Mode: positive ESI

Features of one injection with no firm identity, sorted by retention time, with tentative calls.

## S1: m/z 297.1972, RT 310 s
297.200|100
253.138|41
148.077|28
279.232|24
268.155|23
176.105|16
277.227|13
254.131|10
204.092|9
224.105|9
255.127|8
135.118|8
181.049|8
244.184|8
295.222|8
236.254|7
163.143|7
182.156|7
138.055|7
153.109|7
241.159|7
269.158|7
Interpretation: No confident formula. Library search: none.

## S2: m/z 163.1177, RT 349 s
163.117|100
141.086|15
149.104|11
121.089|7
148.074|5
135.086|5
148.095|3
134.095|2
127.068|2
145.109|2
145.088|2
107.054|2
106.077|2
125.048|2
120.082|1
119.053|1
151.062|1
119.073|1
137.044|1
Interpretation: Mass differences fit C2H4 to 135.086, C4H8 to 107.054. No confident formula. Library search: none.

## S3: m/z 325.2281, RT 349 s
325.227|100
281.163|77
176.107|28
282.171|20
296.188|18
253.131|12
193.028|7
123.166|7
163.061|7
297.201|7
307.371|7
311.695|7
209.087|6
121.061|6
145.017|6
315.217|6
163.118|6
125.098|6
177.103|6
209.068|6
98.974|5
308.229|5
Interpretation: Tentative composition C21H29N2O+.
